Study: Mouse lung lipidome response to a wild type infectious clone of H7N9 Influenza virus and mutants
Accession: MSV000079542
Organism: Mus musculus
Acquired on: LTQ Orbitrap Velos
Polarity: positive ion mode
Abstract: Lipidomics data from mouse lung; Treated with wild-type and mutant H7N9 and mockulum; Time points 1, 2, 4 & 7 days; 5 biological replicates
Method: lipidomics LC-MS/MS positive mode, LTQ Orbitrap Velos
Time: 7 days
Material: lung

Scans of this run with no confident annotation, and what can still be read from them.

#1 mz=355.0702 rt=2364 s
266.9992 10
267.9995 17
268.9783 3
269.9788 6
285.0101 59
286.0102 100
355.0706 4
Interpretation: Likely siloxane background ion. This scan alone may not settle the call.

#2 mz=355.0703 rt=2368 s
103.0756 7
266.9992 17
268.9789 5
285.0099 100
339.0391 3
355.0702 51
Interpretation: Likely siloxane background ion.

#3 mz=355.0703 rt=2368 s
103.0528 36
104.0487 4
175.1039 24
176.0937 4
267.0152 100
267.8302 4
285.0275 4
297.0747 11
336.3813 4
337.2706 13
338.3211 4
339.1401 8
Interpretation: Likely siloxane background ion. This scan alone may not settle the call.

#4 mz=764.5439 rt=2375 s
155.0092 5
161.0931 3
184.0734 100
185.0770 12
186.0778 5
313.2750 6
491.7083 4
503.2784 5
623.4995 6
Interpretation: Likely the lipid PS 34:0 (C40H78NO10P, [M+H]+). This scan alone may not settle the call.
Peaks:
- m/z 184.0734 C5H15NO4P+
- m/z 313.2750 C19H37O3+
- m/z 623.4995 C34H72O7P+

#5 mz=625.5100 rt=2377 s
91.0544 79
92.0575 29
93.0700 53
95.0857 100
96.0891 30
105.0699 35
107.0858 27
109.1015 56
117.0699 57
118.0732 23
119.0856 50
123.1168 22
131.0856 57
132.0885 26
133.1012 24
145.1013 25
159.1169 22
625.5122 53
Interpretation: Ion formula probably C41H67O4+. What was isolated is the M+2 isotope of that ion.

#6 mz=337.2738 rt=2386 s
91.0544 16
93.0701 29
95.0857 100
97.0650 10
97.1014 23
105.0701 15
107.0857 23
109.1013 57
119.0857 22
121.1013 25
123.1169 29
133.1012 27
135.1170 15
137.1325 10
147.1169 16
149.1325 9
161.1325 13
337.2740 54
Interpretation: Likely the lipid MG 18:2 (C21H38O4, [M+H-H2O]+).
Peaks:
- m/z 91.0544 C7H7+
- m/z 93.0701 C7H9+
- m/z 95.0857 C7H11+
- m/z 97.0650 C6H9O+
- m/z 97.1014 C7H13+
- m/z 105.0701 C8H9+
- m/z 107.0857 C8H11+
- m/z 109.1013 C8H13+
- m/z 119.0857 C9H11+
- m/z 121.1013 C9H13+
- m/z 123.1169 C9H15+
- m/z 133.1012 C10H13+
- m/z 135.1170 C10H15+
- m/z 137.1325 C10H17+
- m/z 147.1169 C11H15+
- m/z 149.1325 C11H17+
- m/z 161.1325 C12H17+
- m/z 337.2740 C21H37O3+ precursor

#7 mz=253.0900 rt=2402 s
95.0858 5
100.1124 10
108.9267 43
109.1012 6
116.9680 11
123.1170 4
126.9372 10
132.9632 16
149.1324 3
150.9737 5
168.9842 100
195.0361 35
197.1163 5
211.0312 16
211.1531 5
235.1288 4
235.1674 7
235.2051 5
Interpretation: By mass alone: 109.1012 C8H13+.

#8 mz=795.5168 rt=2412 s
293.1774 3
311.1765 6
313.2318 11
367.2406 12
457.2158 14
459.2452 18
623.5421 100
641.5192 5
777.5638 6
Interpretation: Likely formula C44H77O11P ([M+H-H2O]+, ion C44H76O10P+). Class: Glycerophospholipids. This scan alone may not settle the call.
Peaks:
- m/z 311.1765 C17H28O3P+
- m/z 623.5421 C42H71O3+
